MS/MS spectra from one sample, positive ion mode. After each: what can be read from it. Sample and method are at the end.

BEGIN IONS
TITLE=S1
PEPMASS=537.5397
281.298 13
282.281 100 C18H36NO+
283.285 23
284.290 2
299.308 19 C18H39N2O+
300.309 5
310.312 1
537.541 3 C34H69N2O2+ (precursor)
END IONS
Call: [M+H]+ of C34H68N2O2; a weak lead is N-[2-(hexadecanoylamino)ethyl]hexadecanamide, CCCCCCCCCCCCCCCC(=O)NCCNC(=O)CCCCCCCCCCCCCCC or something close to it. Elutes at 12.0 min.
Candidates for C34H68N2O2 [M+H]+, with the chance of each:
0.68 N-[2-(hexadecanoylamino)ethyl]hexadecanamide, CCCCCCCCCCCCCCCC(=O)NCCNC(=O)CCCCCCCCCCCCCCC
0.32 none of these

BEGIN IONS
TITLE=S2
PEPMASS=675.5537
369.299 7
397.325 7 C22H46NaO4+
419.305 5
433.325 8 C25H46NaO4+
565.520 8
587.506 5
675.552 100 C40H76NaO6+ (precursor)
END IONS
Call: C40H76NaO6+; most likely C40H76O6 as [M+Na]+. No structure assigned. Likely class: Glycerolipids. Elutes at 13.1 min.

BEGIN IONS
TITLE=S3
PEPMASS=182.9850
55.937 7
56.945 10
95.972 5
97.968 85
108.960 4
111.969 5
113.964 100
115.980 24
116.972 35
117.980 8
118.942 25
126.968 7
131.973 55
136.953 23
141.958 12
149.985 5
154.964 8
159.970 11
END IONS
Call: Likely inorganic or metal-containing ion. Elutes at 13.4 min.

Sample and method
Source given for the study: food metagenome
Instrument: maXis
Sample: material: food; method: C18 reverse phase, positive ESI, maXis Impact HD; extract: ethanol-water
Study: GFOP - Food - Plate1-26;28
